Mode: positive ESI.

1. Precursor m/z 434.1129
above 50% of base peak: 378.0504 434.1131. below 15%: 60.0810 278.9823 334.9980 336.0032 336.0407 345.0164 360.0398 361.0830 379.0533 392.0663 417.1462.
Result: Ranked ion formulas (unconfirmed): C17H26NO8P2+ (score 0.47, explains 72%). Mass differences fit C3H6 to 392.0663, C4H8 to 378.0504. tR 0.9 min.

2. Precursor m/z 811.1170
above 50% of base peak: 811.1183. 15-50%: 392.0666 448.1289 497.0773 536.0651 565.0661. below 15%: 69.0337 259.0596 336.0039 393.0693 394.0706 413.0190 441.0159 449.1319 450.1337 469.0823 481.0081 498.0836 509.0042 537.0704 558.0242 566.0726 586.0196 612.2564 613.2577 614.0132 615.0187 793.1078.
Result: Mass differences fit H2O to 793.1078. Small ions: 69.0337 C4H5O+. tR 0.9 min.

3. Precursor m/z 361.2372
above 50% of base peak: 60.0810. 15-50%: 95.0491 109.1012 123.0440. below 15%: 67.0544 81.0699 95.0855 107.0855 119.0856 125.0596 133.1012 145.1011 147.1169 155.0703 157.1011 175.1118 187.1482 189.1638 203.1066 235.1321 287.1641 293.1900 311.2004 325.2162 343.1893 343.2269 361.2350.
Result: Likely formula C22H32O4 ([M+H]+, ion C22H33O4+). Some main peaks are unassigned, so the spectrum may be mixed. tR 0.9 min.

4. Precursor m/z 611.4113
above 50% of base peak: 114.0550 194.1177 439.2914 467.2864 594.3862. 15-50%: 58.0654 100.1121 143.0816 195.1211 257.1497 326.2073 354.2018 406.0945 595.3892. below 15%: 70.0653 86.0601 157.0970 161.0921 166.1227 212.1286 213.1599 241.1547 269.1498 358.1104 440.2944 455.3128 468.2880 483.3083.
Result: Likely formula C30H51N5O7 ([M+NH4]+, ion C30H55N6O7+). Estimated probability 0.81. tR 0.9 min.
Peaks: 58.0654 = C3H8N+ | 70.0653 = C4H8N+ | 86.0601 = C4H8NO+ | 100.1121 = C6H14N+ | 114.0550 = C5H8NO2+ | 143.0816 = C6H11N2O2+ | 157.0970 = C7H13N2O2+ | 161.0921 = C6H13N2O3+ | 166.1227 = C10H16NO+ | 194.1177 = C11H16NO2+ | 212.1286 = C11H18NO3+ | 213.1599 = C11H21N2O2+ | 241.1547 = C12H21N2O3+ | 257.1497 = C12H21N2O4+ | 269.1498 = C13H21N2O4+ | 326.2073 = C16H28N3O4+ | 354.2018 = C17H28N3O5+ | 439.2914 = C22H39N4O5+ loss of C8H16N2O2 | 455.3128 = C24H43N2O6+ loss of C6H12N4O | 467.2864 = C23H39N4O6+ loss of C7H16N2O | 483.3083 = C25H43N2O7+ loss of C5H12N4 | 594.3862 = C30H52N5O7+ loss of NH3

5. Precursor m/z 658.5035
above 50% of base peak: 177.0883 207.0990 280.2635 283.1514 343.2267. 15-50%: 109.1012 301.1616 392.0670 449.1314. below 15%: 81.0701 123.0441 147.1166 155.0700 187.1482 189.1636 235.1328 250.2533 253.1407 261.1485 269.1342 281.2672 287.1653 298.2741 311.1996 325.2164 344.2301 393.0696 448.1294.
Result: Small ions: 155.0700 C8H11O3+, 147.1166 C11H15+, 123.0441 C7H7O2+, 109.1012 C8H13+, 81.0701 C6H9+. tR 0.9 min.

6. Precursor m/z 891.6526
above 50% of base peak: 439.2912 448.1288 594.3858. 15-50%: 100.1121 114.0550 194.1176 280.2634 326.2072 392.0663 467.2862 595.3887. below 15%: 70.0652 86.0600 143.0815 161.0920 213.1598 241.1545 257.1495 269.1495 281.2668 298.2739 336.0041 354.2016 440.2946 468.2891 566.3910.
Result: Small ions: 161.0920 C6H13N2O3+, 143.0815 C6H11N2O2+, 114.0550 C5H8NO2+, 100.1121 C6H14N+, 86.0600 C4H8NO+. tR 1.0 min.

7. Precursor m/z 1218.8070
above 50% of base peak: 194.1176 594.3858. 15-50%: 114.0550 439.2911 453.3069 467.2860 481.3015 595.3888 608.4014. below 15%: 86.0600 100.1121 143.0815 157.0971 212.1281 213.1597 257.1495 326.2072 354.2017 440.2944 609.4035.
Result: Small ions: 157.0971 C7H13N2O2+, 143.0815 C6H11N2O2+, 114.0550 C5H8NO2+, 100.1121 C6H14N+, 86.0600 C4H8NO+. tR 1.0 min.

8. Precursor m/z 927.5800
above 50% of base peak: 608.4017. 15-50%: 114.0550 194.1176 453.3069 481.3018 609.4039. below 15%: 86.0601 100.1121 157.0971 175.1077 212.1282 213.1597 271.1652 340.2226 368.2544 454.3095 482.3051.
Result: Small ions: 157.0971 C7H13N2O2+, 114.0550 C5H8NO2+, 100.1121 C6H14N+. tR 1.0 min.

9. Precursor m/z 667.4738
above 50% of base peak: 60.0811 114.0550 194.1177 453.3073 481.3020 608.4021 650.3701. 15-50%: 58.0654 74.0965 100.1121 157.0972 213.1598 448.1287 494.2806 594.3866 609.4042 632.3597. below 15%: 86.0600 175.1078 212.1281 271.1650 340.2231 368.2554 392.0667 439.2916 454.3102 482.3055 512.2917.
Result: Ranked ion formulas (unconfirmed): C33H67N2O11+ (score 0.09, explains 71%). Mass differences fit C3H9N to 608.4021. Small ions: 157.0972 C7H13N2O2+, 114.0550 C5H8NO2+, 100.1121 C6H14N+, 86.0600 C4H8NO+, 74.0965 C4H12N+, 60.0811 C3H10N+, 58.0654 C3H8N+. tR 1.0 min.

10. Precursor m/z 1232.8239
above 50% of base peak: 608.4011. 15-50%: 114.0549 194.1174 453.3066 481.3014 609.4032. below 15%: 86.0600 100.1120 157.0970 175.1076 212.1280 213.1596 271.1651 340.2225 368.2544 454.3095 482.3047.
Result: Likely formula C31H53N5O7 ([2M+NH4]+, ion C62H110N11O14+). Another ion of the same compound would help confirm this. Estimated probability 0.92. tR 1.0 min.
Peaks: 86.0600 = C4H8NO+ | 100.1120 = C6H14N+ | 114.0549 = C5H8NO2+ | 157.0970 = C7H13N2O2+ | 175.1076 = C7H15N2O3+ | 194.1174 = C11H16NO2+ | 212.1280 = C11H18NO3+ | 213.1596 = C11H21N2O2+ | 271.1651 = C13H23N2O4+ | 340.2225 = C17H30N3O4+ | 368.2544 = C19H34N3O4+

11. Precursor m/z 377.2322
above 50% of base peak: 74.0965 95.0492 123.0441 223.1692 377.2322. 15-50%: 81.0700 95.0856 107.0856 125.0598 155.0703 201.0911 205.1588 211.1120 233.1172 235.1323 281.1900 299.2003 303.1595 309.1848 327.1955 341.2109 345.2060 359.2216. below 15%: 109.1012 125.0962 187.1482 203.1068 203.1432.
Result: Likely formula C22H32O5 ([M+H]+, ion C22H33O5+). Estimated probability 0.89. tR 1.0 min.
Peaks: 81.0700 = C6H9+ | 95.0492 = C6H7O+ | 95.0856 = C7H11+ | 107.0856 = C8H11+ | 109.1012 = C8H13+ | 123.0441 = C7H7O2+ | 125.0598 = C7H9O2+ | 125.0962 = C8H13O+ | 155.0703 = C8H11O3+ | 187.1482 = C14H19+ loss of C8H14O5 | 201.0911 = C13H13O2+ loss of C9H20O3 | 203.1068 = C13H15O2+ loss of C9H18O3 | 203.1432 = C14H19O+ loss of C8H14O4 | 205.1588 = C14H21O+ loss of C8H12O4 | 223.1692 = C14H23O2+ loss of C8H10O3 | 233.1172 = C14H17O3+ loss of C8H16O2 | 235.1323 = C14H19O3+ loss of C8H14O2 | 281.1900 = C20H25O+ loss of C2H8O4 | 299.2003 = C20H27O2+ loss of C2H6O3 | 303.1595 = C18H23O4+ loss of C4H10O | 309.1848 = C21H25O2+ loss of CH8O3 | 327.1955 = C21H27O3+ loss of CH6O2 | 341.2109 = C22H29O3+ loss of 2 H2O | 345.2060 = C21H29O4+ loss of CH4O | 359.2216 = C22H31O4+ loss of H2O | 377.2322 = precursor

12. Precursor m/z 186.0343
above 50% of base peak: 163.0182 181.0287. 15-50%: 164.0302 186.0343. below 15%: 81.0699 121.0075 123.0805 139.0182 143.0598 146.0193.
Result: No confident match or formula. tR 1.1 min.

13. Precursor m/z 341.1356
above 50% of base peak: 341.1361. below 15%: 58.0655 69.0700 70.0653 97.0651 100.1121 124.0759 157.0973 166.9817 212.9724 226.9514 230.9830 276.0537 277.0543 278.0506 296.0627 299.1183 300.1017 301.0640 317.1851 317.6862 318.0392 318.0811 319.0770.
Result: Small ions: 157.0973 C7H13N2O2+, 124.0759 C7H10NO+, 100.1121 C6H14N+, 97.0651 C6H9O+, 70.0653 C4H8N+, 69.0700 C5H9+, 58.0655 C3H8N+. tR 1.1 min.

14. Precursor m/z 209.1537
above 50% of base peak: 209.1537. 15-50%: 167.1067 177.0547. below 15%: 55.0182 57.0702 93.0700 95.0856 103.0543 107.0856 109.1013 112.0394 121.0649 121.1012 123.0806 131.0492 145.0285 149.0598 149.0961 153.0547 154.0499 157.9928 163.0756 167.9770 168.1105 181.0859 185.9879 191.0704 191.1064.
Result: Likely formula C13H20O2 ([M+H]+, ion C13H21O2+). tR 1.1 min.

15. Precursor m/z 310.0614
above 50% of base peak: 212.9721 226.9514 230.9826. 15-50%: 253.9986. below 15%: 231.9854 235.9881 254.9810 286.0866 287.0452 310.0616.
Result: Likely inorganic or metal-containing ion. Estimated probability 0.80. tR 1.1 min.

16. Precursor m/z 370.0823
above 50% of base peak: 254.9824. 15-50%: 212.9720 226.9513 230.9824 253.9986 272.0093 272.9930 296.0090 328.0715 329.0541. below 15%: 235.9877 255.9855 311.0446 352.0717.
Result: Ranked ion formulas (unconfirmed): C12H22NO8P2+ (score 0.09, explains 90%). Mass differences fit C2H2O to 328.0715. tR 1.1 min.

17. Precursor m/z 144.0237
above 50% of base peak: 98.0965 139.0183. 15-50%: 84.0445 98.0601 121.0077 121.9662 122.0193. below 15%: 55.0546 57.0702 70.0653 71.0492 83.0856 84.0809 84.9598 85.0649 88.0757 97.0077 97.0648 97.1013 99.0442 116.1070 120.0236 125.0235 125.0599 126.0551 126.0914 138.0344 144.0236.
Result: Small ions: 99.0442 C5H7O2+, 84.0445 C4H6NO+, 71.0492 C4H7O+. Possible markers: 84.0445 (glutamate or glutamine fragment). tR 1.1 min.

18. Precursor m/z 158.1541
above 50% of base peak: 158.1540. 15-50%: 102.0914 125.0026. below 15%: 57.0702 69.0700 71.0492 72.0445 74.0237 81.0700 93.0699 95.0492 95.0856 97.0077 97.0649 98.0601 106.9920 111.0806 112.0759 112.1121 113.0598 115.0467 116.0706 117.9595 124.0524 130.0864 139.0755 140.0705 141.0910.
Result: Best ion formula, uncertain: C9H20NO+. tR 1.1 min.

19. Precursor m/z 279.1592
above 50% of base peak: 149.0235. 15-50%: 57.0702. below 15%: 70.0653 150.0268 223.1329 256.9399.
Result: Likely formula C16H22O4 ([M+H]+, ion C16H23O4+). Estimated probability 0.94. tR 1.1 min.
Peaks: 57.0702 = C4H9+ | 149.0235 = C8H5O3+ loss of C8H18O | 223.1329 = C13H19O3+ loss of C3H4O
Ranked candidates for C16H22O4 [M+H]+: Dibutyl phthalate, CCCCOC(=O)c1ccccc1C(=O)OCCCC, p=0.30 | Diisobutyl phthalate, CC(C)COC(=O)c1ccccc1C(=O)OCC(C)C, p=0.15 | other, p=0.55

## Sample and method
Instrument: Q Exactive
Run type: pooled QC
Method: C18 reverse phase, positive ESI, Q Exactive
Data set: Chemical and Genetic Fungal Diversity
Keywords: LCMS, ALTERNARIA
Accession: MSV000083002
